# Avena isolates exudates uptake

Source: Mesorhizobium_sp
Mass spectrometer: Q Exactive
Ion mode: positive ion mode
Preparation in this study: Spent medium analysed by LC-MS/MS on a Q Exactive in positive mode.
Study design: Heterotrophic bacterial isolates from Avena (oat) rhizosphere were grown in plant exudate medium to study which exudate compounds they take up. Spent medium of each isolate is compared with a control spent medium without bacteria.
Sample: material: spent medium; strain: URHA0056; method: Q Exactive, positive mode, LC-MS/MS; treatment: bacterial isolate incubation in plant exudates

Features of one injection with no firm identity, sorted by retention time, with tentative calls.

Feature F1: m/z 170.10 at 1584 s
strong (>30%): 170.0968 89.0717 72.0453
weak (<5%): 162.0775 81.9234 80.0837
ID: Unassigned.

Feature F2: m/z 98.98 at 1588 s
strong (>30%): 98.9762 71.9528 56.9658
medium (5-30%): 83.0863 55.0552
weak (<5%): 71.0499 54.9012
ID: Reads as inorganic or metal-containing ion.

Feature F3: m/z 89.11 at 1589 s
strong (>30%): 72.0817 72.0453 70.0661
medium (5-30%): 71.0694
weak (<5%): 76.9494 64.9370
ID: By mass alone: 72.0817 C4H10N+.

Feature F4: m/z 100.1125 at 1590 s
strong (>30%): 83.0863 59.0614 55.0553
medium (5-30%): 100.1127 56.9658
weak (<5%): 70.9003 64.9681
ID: By mass alone: 83.0863 C6H11+, 55.0553 C4H7+.

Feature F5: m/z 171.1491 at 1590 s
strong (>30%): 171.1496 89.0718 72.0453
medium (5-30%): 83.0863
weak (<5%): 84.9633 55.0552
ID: By mass alone: 89.0718 C3H9N2O+, 83.0863 C6H11+, 72.0453 C3H6NO+.

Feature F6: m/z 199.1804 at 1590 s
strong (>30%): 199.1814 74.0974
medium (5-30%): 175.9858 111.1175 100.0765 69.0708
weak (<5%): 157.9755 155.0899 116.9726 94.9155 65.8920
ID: By mass alone: 111.1175 C8H15+, 100.0765 C5H10NO+, 74.0974 C4H12N+, 69.0708 C5H9+.

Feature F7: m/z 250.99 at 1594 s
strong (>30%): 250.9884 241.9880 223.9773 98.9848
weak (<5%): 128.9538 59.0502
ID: Reads as inorganic or metal-containing ion.

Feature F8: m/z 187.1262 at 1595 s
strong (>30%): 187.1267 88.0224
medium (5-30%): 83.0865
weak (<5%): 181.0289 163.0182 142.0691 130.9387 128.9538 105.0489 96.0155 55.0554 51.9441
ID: By mass alone: 83.0865 C6H11+.

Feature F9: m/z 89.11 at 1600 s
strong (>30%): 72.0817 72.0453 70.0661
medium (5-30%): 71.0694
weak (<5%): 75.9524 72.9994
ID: By mass alone: 72.0817 C4H10N+.

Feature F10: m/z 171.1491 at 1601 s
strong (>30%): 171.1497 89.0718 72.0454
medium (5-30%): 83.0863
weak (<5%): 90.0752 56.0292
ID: By mass alone: 89.0718 C3H9N2O+, 83.0863 C6H11+, 72.0454 C3H6NO+.

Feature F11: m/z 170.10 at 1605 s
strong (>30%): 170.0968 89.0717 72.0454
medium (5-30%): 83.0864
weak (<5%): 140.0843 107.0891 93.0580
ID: By mass alone: 83.0864 C6H11+.

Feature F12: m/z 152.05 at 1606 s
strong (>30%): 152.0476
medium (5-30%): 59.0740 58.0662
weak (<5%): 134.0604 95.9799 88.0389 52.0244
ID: By mass alone: 88.0389 C3H6NO2+, 58.0662 C3H8N+.

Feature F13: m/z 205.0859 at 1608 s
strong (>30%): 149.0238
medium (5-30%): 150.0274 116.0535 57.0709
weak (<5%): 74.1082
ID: By mass alone: 57.0709 C4H9+.

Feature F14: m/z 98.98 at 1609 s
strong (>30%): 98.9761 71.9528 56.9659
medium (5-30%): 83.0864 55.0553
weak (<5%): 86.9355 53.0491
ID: Reads as inorganic or metal-containing ion.

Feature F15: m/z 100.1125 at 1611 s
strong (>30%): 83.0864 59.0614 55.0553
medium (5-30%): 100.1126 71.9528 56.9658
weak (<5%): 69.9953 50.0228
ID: By mass alone: 83.0864 C6H11+, 55.0553 C4H7+.
